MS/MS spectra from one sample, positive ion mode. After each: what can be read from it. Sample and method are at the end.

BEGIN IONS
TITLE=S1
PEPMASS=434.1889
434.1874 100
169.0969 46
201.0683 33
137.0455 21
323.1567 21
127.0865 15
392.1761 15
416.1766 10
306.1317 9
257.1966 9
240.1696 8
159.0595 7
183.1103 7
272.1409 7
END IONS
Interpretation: C17H32N5O4S2+; most likely C17H31N5O4S2 as [M+H]+. No structure assigned. A better scan would help confirm this. (p = 0.81). Retention 0.5 min.
Peaks: 127.0865 C6H11N2O+; 159.0595 C6H11N2OS+; 169.0969 C8H13N2O2+; 240.1696 C12H22N3O2+; 257.1966 C12H25N4O2+; 306.1317 C12H24N3O2S2+; 323.1567 C12H27N4O2S2+; 392.1761 C15H30N5O3S2+ loss of C2H2O; 416.1766 C17H30N5O3S2+ loss of H2O; 434.1874 C17H32N5O4S2+ (precursor)

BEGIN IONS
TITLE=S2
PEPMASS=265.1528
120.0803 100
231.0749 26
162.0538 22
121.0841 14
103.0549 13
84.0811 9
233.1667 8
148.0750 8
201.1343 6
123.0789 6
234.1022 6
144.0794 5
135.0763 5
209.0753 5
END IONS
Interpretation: C14H21N2O3+; most likely C14H20N2O3 as [M+H]+. No structure assigned. (p = 0.80). Retention 2.4 min.
Peaks: 84.0811 C5H10N+; 103.0549 C8H7+; 120.0803 C8H10N+; 123.0789 C8H11O+; 135.0763 C4H11N2O3+; 144.0794 C10H10N+; 148.0750 C9H10NO+; 162.0538 C9H8NO2+
Chance of each structure for C14H20N2O3 [M+H]+: Phenylalanylvaline, CC(C)C(NC(=O)C(N)Cc1ccccc1)C(=O)O: 16%; none of these: 84%

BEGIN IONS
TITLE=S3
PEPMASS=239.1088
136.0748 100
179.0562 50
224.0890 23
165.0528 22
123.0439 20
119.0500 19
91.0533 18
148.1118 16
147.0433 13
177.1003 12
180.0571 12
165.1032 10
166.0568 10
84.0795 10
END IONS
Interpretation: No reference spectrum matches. Formula: undetermined. By mass alone: 84.0795 C5H10N+. Retention 0.5 min.

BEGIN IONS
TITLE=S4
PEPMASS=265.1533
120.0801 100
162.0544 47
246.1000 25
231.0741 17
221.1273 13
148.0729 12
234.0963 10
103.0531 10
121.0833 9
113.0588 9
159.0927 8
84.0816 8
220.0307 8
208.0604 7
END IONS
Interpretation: C14H21N2O3+; most likely C14H20N2O3 as [M+H]+. No structure assigned. A better scan would help confirm this. (p = 0.88). Retention 2.3 min.
Peaks: 84.0816 C5H10N+; 103.0531 C8H7+; 113.0588 C6H9O2+; 120.0801 C8H10N+; 159.0927 C10H11N2+; 162.0544 C9H8NO2+; 221.1273 C12H17N2O2+ loss of C2H4O
Chance of each structure for C14H20N2O3 [M+H]+: Phenylalanylvaline, CC(C)C(NC(=O)C(N)Cc1ccccc1)C(=O)O: 12%; none of these: 88%

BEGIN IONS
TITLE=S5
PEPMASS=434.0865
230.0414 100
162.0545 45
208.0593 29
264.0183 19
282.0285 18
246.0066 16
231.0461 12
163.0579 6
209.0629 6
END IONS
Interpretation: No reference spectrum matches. Formula candidates: C15H20N3O10S+ (score 0.29, explains 100%). Retention 2.3 min.

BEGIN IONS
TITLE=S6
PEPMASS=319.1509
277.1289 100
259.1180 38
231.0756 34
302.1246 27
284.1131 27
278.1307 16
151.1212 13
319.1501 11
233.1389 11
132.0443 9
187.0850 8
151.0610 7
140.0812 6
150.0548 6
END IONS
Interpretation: Ion formula probably C14H19N6O3+. A better scan would help confirm this. (p = 0.75). Retention 2.6 min.
Peaks: 132.0443 C8H6NO+; 140.0812 C6H10N3O+; 150.0548 C8H8NO2+; 151.0610 C6H7N4O+; 151.1212 C9H15N2+; 187.0850 C11H11N2O+; 231.0756 C12H11N2O3+ loss of C2H8N4; 233.1389 C12H17N4O+ loss of C2H2N2O2; 259.1180 C13H15N4O2+ loss of CH4N2O; 277.1289 C13H17N4O3+ loss of CH2N2; 284.1131 C14H14N5O2+ loss of H2O + NH3; 302.1246 C14H16N5O3+ loss of NH3; 319.1501 C14H19N6O3+ (precursor)

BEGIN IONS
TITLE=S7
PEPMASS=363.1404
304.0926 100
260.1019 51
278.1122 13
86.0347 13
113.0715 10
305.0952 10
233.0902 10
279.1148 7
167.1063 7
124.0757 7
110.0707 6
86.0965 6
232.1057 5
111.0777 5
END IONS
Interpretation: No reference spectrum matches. Formula candidates: C14H23N2O9+ (score 0.30, explains 90%); C15H19N6O5+ (score 0.08, explains 92%). By mass alone: 113.0715 C5H9N2O+, 86.0965 C5H12N+. Retention 1.2 min.

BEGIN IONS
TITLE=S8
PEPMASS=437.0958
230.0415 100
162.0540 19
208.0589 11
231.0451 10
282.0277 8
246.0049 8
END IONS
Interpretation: Ion formula probably C20H18N2NaO8+. (p = 0.87). Retention 2.2 min.
Peaks: 162.0540 C9H8NO2+

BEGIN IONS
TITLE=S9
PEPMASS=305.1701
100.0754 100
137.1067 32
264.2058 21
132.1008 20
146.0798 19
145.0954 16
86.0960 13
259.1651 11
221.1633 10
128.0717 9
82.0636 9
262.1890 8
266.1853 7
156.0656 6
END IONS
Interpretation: C13H25N2O6+; most likely C13H24N2O6 as [M+H]+. No structure assigned. A better scan would help confirm this. (p = 0.83). Retention 1.6 min.
Peaks: 82.0636 C5H8N+; 86.0960 C5H12N+; 100.0754 C5H10NO+; 128.0717 C6H10NO2+; 132.1008 C6H14NO2+; 137.1067 C8H13N2+; 145.0954 C6H13N2O2+; 146.0798 C6H12NO3+; 156.0656 C7H10NO3+; 259.1651 C12H23N2O4+ loss of CH2O2

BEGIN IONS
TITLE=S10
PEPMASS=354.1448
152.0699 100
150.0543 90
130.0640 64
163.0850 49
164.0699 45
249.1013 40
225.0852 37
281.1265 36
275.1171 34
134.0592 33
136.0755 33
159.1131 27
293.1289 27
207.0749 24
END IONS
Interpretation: C19H20N3O4+; most likely C19H19N3O4 as [M+H]+. No structure assigned. (p = 0.85). Retention 3.0 min.
Peaks: 130.0640 C9H8N+; 134.0592 C8H8NO+; 136.0755 C8H10NO+; 150.0543 C8H8NO2+; 152.0699 C8H10NO2+; 163.0850 C9H11N2O+; 164.0699 C9H10NO2+; 207.0749 C10H11N2O3+; 225.0852 C10H13N2O4+; 249.1013 C16H13N2O+; 275.1171 C18H15N2O+ loss of CH5NO3; 281.1265 C17H17N2O2+ loss of C2H3NO2; 293.1289 C18H17N2O2+ loss of CH3NO2
Chance of each structure for C19H19N3O4 [M+H]+: Cc1ncc(CO)c(C2NC(C(=O)O)Cc3c2[nH]c2ccccc32)c1O: 46%; Cc1ncc(CO)c(C=NC(Cc2c[nH]c3ccccc23)C(=O)O)c1O: 9%; O=C(O)C1=CC(=CC=NC(Cc2c[nH]c3ccccc23)C(=O)O)CCN1: 3%; none of these: 42%

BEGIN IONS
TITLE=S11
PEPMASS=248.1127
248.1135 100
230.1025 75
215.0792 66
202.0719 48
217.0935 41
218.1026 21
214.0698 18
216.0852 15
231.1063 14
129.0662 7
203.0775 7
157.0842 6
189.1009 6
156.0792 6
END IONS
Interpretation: C11H14N5O2+; most likely C11H13N5O2 as [M+H]+. No structure assigned. (p = 0.83). Retention 1.8 min.
Peaks: 129.0662 C5H9N2O2+; 202.0719 C9H8N5O+ loss of C2H6O; 214.0698 C10H8N5O+ loss of CH6O; 218.1026 C10H12N5O+ loss of CH2O; 230.1025 C11H12N5O+ loss of H2O; 248.1135 C11H14N5O2+ (precursor)
Chance of each structure for C11H13N5O2 [M+H]+: CC(CO)c1cn2c3nc[nH]c3c(=O)n(C)c2n1 (in silico): 14%; none of these: 86%

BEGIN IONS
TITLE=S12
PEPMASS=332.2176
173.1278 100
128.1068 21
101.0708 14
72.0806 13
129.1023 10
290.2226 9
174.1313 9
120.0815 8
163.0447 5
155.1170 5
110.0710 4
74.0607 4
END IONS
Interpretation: C15H30N3O5+; most likely C15H29N3O5 as [M+H]+. No structure assigned. (p = 0.96). Retention 2.7 min.
Peaks: 72.0806 C4H10N+; 74.0607 C3H8NO+; 101.0708 C4H9N2O+; 110.0710 C5H8N3+; 120.0815 C8H10N+; 128.1068 C7H14NO+; 129.1023 C6H13N2O+; 155.1170 C8H15N2O+; 173.1278 C8H17N2O2+
Chance of each structure for C15H29N3O5 [M+H]+: Thr-Val-Ile, CCC(C)C(NC(=O)C(NC(=O)C(N)C(C)O)C(C)C)C(=O)O: 19%; Thr-Val-Leu, CC(C)CC(NC(=O)C(NC(=O)C(N)C(C)O)C(C)C)C(=O)O: 17%; none of these: 64%

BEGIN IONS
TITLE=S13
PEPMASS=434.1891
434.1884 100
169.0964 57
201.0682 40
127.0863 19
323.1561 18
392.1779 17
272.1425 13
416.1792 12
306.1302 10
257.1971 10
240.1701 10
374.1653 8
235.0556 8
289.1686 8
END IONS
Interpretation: C17H32N5O4S2+; most likely C17H31N5O4S2 as [M+H]+. No structure assigned. (p = 0.85). Retention 0.6 min.
Peaks: 127.0863 C6H11N2O+; 169.0964 C8H13N2O2+; 240.1701 C12H22N3O2+; 257.1971 C12H25N4O2+; 272.1425 C12H22N3O2S+; 289.1686 C12H25N4O2S+; 306.1302 C12H24N3O2S2+; 374.1653 C15H28N5O2S2+ loss of C2H4O2; 392.1779 C15H30N5O3S2+ loss of C2H2O; 416.1792 C17H30N5O3S2+ loss of H2O; 434.1884 C17H32N5O4S2+ (precursor)

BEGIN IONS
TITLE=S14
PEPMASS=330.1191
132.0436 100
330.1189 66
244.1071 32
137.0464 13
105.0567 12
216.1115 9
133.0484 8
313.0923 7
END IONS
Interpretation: Ion formula probably C15H16N5O4+. A better scan would help confirm this. (p = 0.72). Retention 2.8 min.
Peaks: 132.0436 C8H6NO+; 137.0464 C5H5N4O+; 216.1115 C12H14N3O+; 244.1071 C13H14N3O2+ loss of C2H2N2O2; 313.0923 C15H13N4O4+ loss of NH3; 330.1189 C15H16N5O4+ (precursor)

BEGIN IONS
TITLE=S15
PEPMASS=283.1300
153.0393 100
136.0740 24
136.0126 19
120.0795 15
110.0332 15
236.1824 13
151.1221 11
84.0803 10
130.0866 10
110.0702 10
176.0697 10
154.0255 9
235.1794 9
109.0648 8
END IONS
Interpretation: The ion is C13H19N2O5+. A better scan would help confirm this. Some main peaks are unassigned, so the spectrum may be mixed. Retention 0.6 min.

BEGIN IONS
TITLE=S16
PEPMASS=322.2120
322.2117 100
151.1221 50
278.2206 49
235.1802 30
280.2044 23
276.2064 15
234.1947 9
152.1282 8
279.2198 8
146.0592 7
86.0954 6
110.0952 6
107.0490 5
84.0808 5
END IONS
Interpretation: Ion formula probably C17H28N3O3+. A better scan would help confirm this. (p = 0.86). Retention 2.6 min.
Peaks: 84.0808 C5H10N+; 86.0954 C5H12N+; 107.0490 C7H7O+; 110.0952 C7H12N+; 146.0592 C9H8NO+; 151.1221 C9H15N2+; 234.1947 C14H24N3+ loss of C3H4O3; 235.1802 C14H23N2O+ loss of C3H5NO2; 276.2064 C16H26N3O+ loss of CH2O2; 278.2206 C16H28N3O+ loss of CO2; 280.2044 C15H26N3O2+ loss of C2H2O; 322.2117 C17H28N3O3+ (precursor)

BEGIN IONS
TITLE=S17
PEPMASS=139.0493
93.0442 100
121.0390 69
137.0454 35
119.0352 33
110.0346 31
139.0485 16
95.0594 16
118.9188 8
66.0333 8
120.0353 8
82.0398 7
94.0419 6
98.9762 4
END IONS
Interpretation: [M+H]+ of C6H6N2O2, probably Urocanic acid, O=C(O)C=Cc1cnc[nH]1. (p = 0.83). Retention 0.3 min.
Peaks: 66.0333 C4H4N+ loss of C2H3NO2; 93.0442 C5H5N2+ loss of CH2O2; 95.0594 C5H7N2+ loss of CO2; 121.0390 C6H5N2O+ loss of H2O
Chance of each structure for C6H6N2O2 [M+H]+: Urocanic acid, O=C(O)C=Cc1cnc[nH]1: 83%; 2-(1H-pyrimidin-6-ylidene)acetic acid, O=C(O)C=C1C=CN=CN1: 6%; none of these: 11%

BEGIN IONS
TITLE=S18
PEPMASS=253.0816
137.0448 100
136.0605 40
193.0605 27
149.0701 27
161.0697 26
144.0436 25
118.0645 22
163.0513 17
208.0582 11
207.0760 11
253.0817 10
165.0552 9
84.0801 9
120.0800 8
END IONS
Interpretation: Ion formula probably C11H13N2O5+. A better scan would help confirm this. (p = 0.90). Retention 0.5 min.
Peaks: 84.0801 C5H10N+; 118.0645 C8H8N+; 120.0800 C8H10N+; 137.0448 C4H9O5+; 144.0436 C9H6NO+; 149.0701 C8H9N2O+; 161.0697 C9H9N2O+ loss of C2H4O4; 163.0513 C8H7N2O2+ loss of C3H6O3; 165.0552 C9H9O3+ loss of C2H4N2O2; 193.0605 C9H9N2O3+ loss of C2H4O2; 207.0760 C10H11N2O3+ loss of CH2O2; 208.0582 C10H10NO4+ loss of CH3NO; 253.0817 C11H13N2O5+ (precursor)

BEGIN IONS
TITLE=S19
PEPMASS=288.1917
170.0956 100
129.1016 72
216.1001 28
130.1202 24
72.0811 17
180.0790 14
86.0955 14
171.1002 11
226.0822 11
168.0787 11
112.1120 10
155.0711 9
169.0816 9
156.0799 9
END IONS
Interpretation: C13H26N3O4+; most likely C13H25N3O4 as [M+H]+. No structure assigned. (p = 0.73). Retention 2.7 min.
Peaks: 72.0811 C4H10N+; 86.0955 C5H12N+; 112.1120 C7H14N+; 129.1016 C6H13N2O+; 155.0711 C8H11O3+; 156.0799 C11H10N+; 170.0956 C12H12N+

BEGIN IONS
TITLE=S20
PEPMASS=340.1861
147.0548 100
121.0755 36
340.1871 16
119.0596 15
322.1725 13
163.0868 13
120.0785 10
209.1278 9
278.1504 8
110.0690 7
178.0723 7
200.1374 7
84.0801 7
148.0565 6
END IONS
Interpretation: Ion formula probably C16H26N3O5+. A better scan would help confirm this. (p = 0.72). Retention 2.5 min.
Peaks: 84.0801 C5H10N+; 119.0596 C7H7N2+; 121.0755 C7H9N2+; 147.0548 C8H7N2O+; 163.0868 C9H11N2O+; 178.0723 C6H12NO5+; 200.1374 C9H18N3O2+; 209.1278 C11H17N2O2+; 278.1504 C14H20N3O3+ loss of C2H6O2; 322.1725 C16H24N3O4+ loss of H2O; 340.1871 C16H26N3O5+ (precursor)

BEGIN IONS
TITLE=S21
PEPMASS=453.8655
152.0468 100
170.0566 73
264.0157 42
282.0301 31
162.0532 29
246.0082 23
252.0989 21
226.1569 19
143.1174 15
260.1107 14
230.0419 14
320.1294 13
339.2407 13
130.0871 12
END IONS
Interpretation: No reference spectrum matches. Formula: undetermined. Retention 2.3 min.

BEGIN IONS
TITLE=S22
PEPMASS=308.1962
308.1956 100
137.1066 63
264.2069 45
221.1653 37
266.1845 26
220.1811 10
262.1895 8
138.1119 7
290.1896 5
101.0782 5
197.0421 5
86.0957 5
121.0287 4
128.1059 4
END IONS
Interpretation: C16H26N3O3+; most likely C16H25N3O3 as [M+H]+. No structure assigned. A better scan would help confirm this. (p = 0.73). Retention 1.7 min.
Peaks: 86.0957 C5H12N+; 121.0287 C7H5O2+; 128.1059 C7H14NO+; 137.1066 C8H13N2+; 220.1811 C13H22N3+ loss of C3H4O3; 221.1653 C13H21N2O+ loss of C3H5NO2; 262.1895 C15H24N3O+ loss of CH2O2; 264.2069 C15H26N3O+ loss of CO2; 266.1845 C14H24N3O2+ loss of C2H2O; 308.1956 C16H26N3O3+ (precursor)

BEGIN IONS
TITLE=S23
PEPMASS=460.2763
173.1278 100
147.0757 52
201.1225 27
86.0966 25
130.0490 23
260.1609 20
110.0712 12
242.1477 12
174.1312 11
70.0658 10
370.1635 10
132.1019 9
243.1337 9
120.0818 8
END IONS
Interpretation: C20H38N5O7+; most likely C20H37N5O7 as [M+H]+. No structure assigned. (p = 0.88). Retention 3.0 min.
Peaks: 70.0658 C4H8N+; 86.0966 C5H12N+; 110.0712 C5H8N3+; 120.0818 C8H10N+; 130.0490 C5H8NO3+; 132.1019 C6H14NO2+; 147.0757 C5H11N2O3+; 173.1278 C8H17N2O2+; 201.1225 C9H17N2O3+; 243.1337 C11H19N2O4+; 260.1609 C11H22N3O4+

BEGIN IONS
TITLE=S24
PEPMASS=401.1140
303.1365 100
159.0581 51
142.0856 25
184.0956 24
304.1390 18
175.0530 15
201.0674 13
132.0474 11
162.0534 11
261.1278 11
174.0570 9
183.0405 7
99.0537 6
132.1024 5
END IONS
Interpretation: Tentatively S-acetylphosphopantotheine, CC(=O)SCCNC(=O)CCNC(=O)C(O)C(C)(C)COP(=O)(O)O (C13H25N2O8PS, [M+H]+). (p = 0.67). Retention 2.3 min.
Peaks: 99.0537 C4H7N2O+; 132.0474 C5H10NOS+; 132.1024 C6H14NO2+; 142.0856 C7H12NO2+; 162.0534 C9H8NO2+; 174.0570 C7H12NO2S+; 184.0956 C9H14NO3+; 261.1278 C11H21N2O3S+; 303.1365 C13H23N2O4S+ loss of H3PO4
Chance of each structure for C13H25N2O8PS [M+H]+: S-acetylphosphopantotheine, CC(=O)SCCNC(=O)CCNC(=O)C(O)C(C)(C)COP(=O)(O)O: 67%; none of these: 33%

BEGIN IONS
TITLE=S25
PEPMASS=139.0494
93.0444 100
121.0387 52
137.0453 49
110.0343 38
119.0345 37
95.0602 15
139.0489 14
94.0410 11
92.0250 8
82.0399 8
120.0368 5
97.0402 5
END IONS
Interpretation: [M+H]+ of C6H6N2O2, probably Urocanic acid, O=C(O)C=Cc1cnc[nH]1. (p = 0.83). Retention 0.3 min.
Peaks: 93.0444 C5H5N2+ loss of CH2O2; 95.0602 C5H7N2+ loss of CO2; 97.0402 C4H5N2O+ loss of C2H2O; 121.0387 C6H5N2O+ loss of H2O
Chance of each structure for C6H6N2O2 [M+H]+: Urocanic acid, O=C(O)C=Cc1cnc[nH]1: 83%; 2-(1H-pyrimidin-6-ylidene)acetic acid, O=C(O)C=C1C=CN=CN1: 6%; none of these: 11%

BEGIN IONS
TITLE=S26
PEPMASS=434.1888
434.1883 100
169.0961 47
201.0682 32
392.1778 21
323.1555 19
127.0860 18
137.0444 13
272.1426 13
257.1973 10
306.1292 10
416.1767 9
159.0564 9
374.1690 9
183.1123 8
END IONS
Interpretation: C17H32N5O4S2+; most likely C17H31N5O4S2 as [M+H]+. No structure assigned. (p = 0.84). Retention 0.5 min.
Peaks: 127.0860 C6H11N2O+; 169.0961 C8H13N2O2+; 183.1123 C9H15N2O2+; 257.1973 C12H25N4O2+; 272.1426 C12H22N3O2S+; 374.1690 C15H28N5O2S2+ loss of C2H4O2; 392.1778 C15H30N5O3S2+ loss of C2H2O; 416.1767 C17H30N5O3S2+ loss of H2O; 434.1883 C17H32N5O4S2+ (precursor)

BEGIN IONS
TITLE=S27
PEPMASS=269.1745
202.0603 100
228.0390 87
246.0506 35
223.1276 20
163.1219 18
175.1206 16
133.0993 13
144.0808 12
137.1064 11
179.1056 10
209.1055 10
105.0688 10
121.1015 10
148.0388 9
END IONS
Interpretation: The ion is C15H25O4+. A better scan would help confirm this. Some main peaks are unassigned, so the spectrum may be mixed. Retention 3.0 min.

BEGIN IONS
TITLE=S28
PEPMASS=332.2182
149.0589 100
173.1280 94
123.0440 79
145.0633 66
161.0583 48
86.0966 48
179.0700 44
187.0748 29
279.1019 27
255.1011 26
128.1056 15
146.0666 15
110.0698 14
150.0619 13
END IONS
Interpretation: C15H30N3O5+; most likely C15H29N3O5 as [M+H]+. No structure assigned. A better scan would help confirm this. (p = 0.88). Retention 3.1 min.
Peaks: 86.0966 C5H12N+; 110.0698 C5H8N3+; 123.0440 C7H7O2+; 128.1056 C7H14NO+; 145.0633 C10H9O+; 149.0589 C9H9O2+; 161.0583 C10H9O2+; 173.1280 C8H17N2O2+; 179.0700 C10H11O3+

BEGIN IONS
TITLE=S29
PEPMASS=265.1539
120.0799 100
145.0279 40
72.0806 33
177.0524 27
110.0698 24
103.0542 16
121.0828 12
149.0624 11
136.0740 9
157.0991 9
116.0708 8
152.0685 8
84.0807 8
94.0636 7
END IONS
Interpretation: C14H21N2O3+; most likely C14H20N2O3 as [M+H]+. No structure assigned. (p = 0.89). Retention 2.6 min.
Peaks: 72.0806 C4H10N+; 84.0807 C5H10N+; 94.0636 C6H8N+; 103.0542 C8H7+; 116.0708 C5H10NO2+; 120.0799 C8H10N+; 136.0740 C8H10NO+; 145.0279 C9H5O2+; 152.0685 C8H10NO2+; 157.0991 C12H13+; 177.0524 C10H9O3+ loss of C4H12N2

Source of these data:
Organism: Mus musculus
Mass spectrometer: maXis
Preparation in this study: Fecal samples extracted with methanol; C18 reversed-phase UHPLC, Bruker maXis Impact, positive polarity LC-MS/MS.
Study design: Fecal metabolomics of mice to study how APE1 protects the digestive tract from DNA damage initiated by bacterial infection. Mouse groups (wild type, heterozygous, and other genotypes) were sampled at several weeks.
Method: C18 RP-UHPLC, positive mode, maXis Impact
Extract: methanol
Material: feces
Project: SEED Mouse Fecal
Keywords: mouse, fecal, SEED
